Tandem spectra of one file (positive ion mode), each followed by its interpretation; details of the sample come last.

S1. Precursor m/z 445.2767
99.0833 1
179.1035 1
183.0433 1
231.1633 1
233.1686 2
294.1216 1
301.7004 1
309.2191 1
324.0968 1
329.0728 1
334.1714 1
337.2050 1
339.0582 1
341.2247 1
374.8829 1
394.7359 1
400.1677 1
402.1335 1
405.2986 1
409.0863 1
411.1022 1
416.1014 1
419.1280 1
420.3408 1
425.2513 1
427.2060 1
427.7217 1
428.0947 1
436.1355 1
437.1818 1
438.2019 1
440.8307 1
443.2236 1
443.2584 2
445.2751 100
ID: Ion formula probably C21H42NaO8+. This ion alone may not settle the call. Retention 4.4 min.

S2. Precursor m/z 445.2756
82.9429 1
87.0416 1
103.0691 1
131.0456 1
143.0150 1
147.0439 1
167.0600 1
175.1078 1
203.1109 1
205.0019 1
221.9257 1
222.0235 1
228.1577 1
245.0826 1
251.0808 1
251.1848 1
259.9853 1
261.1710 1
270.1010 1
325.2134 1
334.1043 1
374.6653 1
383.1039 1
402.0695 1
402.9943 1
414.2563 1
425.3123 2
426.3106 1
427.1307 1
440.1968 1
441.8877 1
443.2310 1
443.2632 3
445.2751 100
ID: Ion formula probably C21H42NaO8+. This ion alone may not settle the call. Retention 4.4 min.

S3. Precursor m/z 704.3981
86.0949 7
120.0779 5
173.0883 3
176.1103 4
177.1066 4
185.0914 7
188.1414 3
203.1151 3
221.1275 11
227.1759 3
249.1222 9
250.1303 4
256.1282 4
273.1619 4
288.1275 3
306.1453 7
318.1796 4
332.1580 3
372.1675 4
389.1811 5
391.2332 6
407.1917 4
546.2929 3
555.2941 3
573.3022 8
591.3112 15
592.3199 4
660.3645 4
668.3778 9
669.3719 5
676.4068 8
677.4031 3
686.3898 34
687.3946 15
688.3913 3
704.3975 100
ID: C34H54N7O9+; most likely C34H53N7O9 as [M+H]+. No structure assigned. Retention 4.5 min.
Peak assignments: 704.3975 precursor; 686.3898 C34H52N7O8+; 668.3778 C34H50N7O7+; 660.3645 C32H50N7O8+; 407.1917 C19H27N4O6+; 318.1796 C17H24N3O3+; 273.1619 C21H21+; 250.1303 C11H16N5O2+; 249.1222 C13H17N2O3+; 227.1759 C12H23N2O2+; 221.1275 C12H17N2O2+; 188.1414 C13H18N+; 185.0914 C8H13N2O3+; 86.0949 C5H12N+

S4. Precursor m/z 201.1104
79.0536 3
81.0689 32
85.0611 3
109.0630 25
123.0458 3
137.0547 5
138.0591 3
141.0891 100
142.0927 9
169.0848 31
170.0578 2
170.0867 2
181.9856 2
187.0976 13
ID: Composition C10H17O4+; not identified further. A better scan would help confirm this. Much of the strong signal is not assigned to this ion. Retention 4.5 min.

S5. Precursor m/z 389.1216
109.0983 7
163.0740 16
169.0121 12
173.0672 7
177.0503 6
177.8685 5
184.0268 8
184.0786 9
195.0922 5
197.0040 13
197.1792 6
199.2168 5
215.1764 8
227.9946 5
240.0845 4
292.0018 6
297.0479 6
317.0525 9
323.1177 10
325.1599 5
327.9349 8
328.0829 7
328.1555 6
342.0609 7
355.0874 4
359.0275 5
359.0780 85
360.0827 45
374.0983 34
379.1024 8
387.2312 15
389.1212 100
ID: C20H21O8+; most likely C20H20O8 as [M+H]+. No structure assigned. Retention 4.4 min.
Peak assignments: 389.1212 precursor; 359.0780 C18H15O8+; 169.0121 C7H5O5+; 163.0740 C10H11O2+

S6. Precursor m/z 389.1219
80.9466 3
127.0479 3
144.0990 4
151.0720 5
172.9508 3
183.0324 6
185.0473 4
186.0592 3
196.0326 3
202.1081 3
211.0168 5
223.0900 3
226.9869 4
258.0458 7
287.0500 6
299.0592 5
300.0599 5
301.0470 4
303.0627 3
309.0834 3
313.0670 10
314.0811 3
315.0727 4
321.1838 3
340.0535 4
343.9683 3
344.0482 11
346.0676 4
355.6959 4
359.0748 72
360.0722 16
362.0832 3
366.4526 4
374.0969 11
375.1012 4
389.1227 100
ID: C20H21O8+; most likely C20H20O8 as [M+H]+. No structure assigned. Retention 4.6 min.
Peak assignments: 389.1227 precursor; 359.0748 C18H15O8+

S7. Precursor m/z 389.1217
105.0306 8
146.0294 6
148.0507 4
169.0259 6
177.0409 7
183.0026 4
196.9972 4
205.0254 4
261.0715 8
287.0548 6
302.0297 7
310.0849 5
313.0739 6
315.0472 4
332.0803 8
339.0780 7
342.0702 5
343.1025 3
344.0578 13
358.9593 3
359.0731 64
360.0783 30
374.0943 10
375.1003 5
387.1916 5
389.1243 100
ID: C20H21O8+; most likely C20H20O8 as [M+H]+. No structure assigned. Retention 4.4 min.

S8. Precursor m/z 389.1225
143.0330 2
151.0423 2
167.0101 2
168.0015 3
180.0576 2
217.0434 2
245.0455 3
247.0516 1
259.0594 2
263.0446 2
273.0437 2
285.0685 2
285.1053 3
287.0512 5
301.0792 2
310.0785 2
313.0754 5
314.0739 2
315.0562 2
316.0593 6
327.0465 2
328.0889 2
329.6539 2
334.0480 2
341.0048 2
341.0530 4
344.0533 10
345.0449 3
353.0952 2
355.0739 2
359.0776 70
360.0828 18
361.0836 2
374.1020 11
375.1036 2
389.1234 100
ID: C20H21O8+; most likely C20H20O8 as [M+H]+. No structure assigned. A better scan would help confirm this. Retention 4.6 min.
Peak assignments: 389.1234 precursor; 359.0776 C18H15O8+

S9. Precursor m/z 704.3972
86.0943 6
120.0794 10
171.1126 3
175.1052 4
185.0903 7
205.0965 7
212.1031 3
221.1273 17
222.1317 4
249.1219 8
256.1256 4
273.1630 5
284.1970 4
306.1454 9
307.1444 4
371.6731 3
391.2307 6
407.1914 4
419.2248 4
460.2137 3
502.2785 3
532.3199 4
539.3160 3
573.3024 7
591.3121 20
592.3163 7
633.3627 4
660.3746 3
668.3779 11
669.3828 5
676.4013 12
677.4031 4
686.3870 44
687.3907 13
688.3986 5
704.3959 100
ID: C34H54N7O9+; most likely C34H53N7O9 as [M+H]+. No structure assigned. Retention 4.5 min.
Peak assignments: 704.3959 precursor; 686.3870 C34H52N7O8+; 676.4013 C33H54N7O8+; 668.3779 C34H50N7O7+; 660.3746 C32H50N7O8+; 633.3627 C31H49N6O8+; 460.2137 C17H30N7O8+; 407.1914 C19H27N4O6+; 307.1444 C19H19N2O2+; 284.1970 C14H26N3O3+; 273.1630 C21H21+; 256.1256 C6H18N5O6+; 249.1219 C13H17N2O3+; 221.1273 C12H17N2O2+; 212.1031 C9H14N3O3+; 205.0965 C11H13N2O2+; 171.1126 C8H15N2O2+; 120.0794 C8H10N+

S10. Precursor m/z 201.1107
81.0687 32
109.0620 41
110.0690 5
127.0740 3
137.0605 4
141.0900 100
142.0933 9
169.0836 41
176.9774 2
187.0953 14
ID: Composition C10H17O4+; not identified further. A better scan would help confirm this. Retention 4.5 min.
Possible structures for C10H16O4 [M+H]+ (probability): 20% dimethyl cyclohexanedicarboxylate, COC(=O)C1CCC(C(=O)OC)CC1; 5% dimethyl 2-methyl-5-methylidenehexanedioate, C=C(CCC(C)C(=O)OC)C(=O)OC; 75% something else
Peak assignments: 187.0953 C9H15O4+; 141.0900 C8H13O2+; 81.0687 C6H9+

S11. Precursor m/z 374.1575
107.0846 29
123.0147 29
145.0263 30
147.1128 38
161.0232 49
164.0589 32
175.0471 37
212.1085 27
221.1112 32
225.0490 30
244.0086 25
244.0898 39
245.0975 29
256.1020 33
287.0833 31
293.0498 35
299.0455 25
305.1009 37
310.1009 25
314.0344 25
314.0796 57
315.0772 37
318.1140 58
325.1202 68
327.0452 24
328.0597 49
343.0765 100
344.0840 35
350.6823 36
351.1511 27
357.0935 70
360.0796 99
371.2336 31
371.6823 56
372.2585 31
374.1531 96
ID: Unassigned. Retention 4.4 min.

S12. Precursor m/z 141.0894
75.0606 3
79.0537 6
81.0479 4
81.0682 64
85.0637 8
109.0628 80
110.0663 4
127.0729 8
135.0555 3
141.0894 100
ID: Neutral losses: CH4O to 109.0628, C2H4O2 to 81.0682. Small ions: 79.0537 C6H7+. Retention 4.5 min.

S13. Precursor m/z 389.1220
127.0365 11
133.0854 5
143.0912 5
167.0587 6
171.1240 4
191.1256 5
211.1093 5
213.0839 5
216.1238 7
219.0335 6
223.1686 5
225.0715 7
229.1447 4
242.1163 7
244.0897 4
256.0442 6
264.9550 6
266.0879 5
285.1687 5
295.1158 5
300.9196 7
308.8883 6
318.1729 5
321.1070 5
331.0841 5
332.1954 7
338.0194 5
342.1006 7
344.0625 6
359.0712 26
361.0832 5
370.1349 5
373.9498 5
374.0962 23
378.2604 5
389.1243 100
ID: Ion formula probably C20H21O8+. A better scan would help confirm this. Retention 4.4 min.

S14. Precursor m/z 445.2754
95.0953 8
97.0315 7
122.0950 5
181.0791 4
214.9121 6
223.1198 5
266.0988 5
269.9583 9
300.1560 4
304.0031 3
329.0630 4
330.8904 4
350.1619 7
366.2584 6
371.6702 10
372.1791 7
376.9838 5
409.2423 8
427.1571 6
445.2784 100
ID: Ion formula probably C21H42NaO8+. This ion alone may not settle the call. Retention 4.4 min.

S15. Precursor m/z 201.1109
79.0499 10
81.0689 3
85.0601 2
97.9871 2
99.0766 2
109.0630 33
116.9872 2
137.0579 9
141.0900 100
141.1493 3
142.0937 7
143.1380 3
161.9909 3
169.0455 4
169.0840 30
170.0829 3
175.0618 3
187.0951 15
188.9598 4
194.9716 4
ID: Composition C10H17O4+; not identified further. A better scan would help confirm this. Retention 4.5 min.
Possible structures for C10H16O4 [M+H]+ (probability): 20% dimethyl cyclohexanedicarboxylate, COC(=O)C1CCC(C(=O)OC)CC1; 5% dimethyl 2-methyl-5-methylidenehexanedioate, C=C(CCC(C)C(=O)OC)C(=O)OC; 75% something else
Peak assignments: 187.0951 C9H15O4+; 169.0840 C9H13O3+; 141.0900 C8H13O2+

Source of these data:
Organism: Citrus sinensis
MS platform: maXis 4G
Sample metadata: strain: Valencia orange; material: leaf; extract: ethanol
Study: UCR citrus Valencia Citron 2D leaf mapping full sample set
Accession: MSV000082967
